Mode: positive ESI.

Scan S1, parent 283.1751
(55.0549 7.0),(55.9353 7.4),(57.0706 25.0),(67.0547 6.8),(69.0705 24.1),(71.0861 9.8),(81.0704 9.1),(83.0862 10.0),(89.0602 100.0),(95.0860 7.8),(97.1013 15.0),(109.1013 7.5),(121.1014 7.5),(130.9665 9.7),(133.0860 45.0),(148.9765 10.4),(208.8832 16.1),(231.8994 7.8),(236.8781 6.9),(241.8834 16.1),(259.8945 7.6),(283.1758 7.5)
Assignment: [M+H]+ of C12H26O7; best candidate, uncertain: Hexaethylene glycol, OCCOCCOCCOCCOCCOCCO. Class: Organooxygen compounds. Eluted at 135 s.
Candidates for C12H26O7 [M+H]+, with the chance of each: 0.65 Hexaethylene glycol, OCCOCCOCCOCCOCCOCCO; 0.35 something else
Peaks: 283.1758: C12H27O7+ precursor; 133.0860: C6H13O3+; 121.1014: C9H13+; 109.1013: C8H13+; 97.1013: C7H13+; 95.0860: C7H11+; 89.0602: C4H9O2+; 83.0862: C6H11+; 81.0704: C6H9+; 71.0861: C5H11+; 69.0705: C5H9+; 67.0547: C5H7+; 57.0706: C4H9+; 55.0549: C4H7+

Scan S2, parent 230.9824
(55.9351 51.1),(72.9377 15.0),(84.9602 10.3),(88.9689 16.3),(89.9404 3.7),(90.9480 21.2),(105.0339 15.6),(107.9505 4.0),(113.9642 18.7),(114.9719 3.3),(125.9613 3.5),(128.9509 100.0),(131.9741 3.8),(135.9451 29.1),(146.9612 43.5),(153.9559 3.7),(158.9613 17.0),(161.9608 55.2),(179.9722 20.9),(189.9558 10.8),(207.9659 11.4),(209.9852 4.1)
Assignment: Reads as inorganic or metal-containing ion. Eluted at 134 s.

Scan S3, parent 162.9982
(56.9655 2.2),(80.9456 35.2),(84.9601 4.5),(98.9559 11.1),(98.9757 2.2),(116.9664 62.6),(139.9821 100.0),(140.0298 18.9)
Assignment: Reads as inorganic or metal-containing ion. Eluted at 135 s.

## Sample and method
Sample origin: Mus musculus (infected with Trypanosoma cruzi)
Mass spectrometer: Q Exactive
Treatment: vehicle
Extract: methanol (100%)
Material: blood plasma
Latitude and longitude as deposited: 35.19 N, 97.44 W
Health: acute Chagas disease
Method: polar C18, positive mode, Q Exactive
Data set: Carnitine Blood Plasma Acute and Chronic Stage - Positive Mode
